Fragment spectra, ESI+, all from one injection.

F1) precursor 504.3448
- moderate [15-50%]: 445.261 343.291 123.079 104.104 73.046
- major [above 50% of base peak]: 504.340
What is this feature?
Best ion formula, uncertain: C24H52NNaO6P+. This scan alone may not settle the call. Retention 3.9 min.

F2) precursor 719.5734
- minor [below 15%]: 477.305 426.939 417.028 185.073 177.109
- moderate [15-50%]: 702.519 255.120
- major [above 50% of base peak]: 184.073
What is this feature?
Fragments: 477.305 C23H46N2O6P+, 184.073 C5H15NO4P+. A weak lead: SM 34:1;O3, C39H79N2O7P, [M+H]+. Retention 6.1 min.

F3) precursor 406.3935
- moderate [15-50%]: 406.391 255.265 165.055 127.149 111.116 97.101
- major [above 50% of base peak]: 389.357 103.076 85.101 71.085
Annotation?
Small ions: 111.116 C8H15+, 97.101 C7H13+, 85.101 C6H13+, 71.085 C5H11+. Formula: undetermined. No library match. Retention 5.0 min.

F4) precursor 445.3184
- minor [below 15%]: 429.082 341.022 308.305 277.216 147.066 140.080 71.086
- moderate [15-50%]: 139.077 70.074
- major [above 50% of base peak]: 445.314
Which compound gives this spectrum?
Best ion formula, uncertain: C22H46NaO7+. Another ion of the same compound would help confirm this. Retention 5.8 min.

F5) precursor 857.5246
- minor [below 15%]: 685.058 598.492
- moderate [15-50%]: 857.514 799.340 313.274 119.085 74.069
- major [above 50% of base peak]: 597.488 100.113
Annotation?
Main product ions: 313.274 C19H37O3+, 119.085 C9H11+. Best ion formula, uncertain: C45H78O13P+. Retention 5.4 min.

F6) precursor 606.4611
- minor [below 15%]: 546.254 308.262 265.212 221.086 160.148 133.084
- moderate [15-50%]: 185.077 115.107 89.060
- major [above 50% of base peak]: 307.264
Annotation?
Best ion formula, uncertain: C30H65NNaO9+. Another ion of the same compound would help confirm this. Retention 3.9 min.

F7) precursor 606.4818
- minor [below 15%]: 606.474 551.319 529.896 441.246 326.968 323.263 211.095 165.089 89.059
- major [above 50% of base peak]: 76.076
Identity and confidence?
Small ions: 89.059 C4H9O2+, 76.076 C3H10NO+. Formula: undetermined. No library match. Retention 5.9 min.

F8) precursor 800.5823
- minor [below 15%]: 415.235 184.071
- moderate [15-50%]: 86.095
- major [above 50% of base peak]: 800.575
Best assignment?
Best ion formula, uncertain: C44H83NO9P+. This scan alone may not settle the call. Retention 6.2 min.

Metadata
Acquired on: 6560 Q-TOF LC/MS
Study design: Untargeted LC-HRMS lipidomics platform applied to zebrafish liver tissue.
Run type: pooled QC
Data set: Lipidomics of zebrafish liver tissues
Tags: lipidomics
Accession: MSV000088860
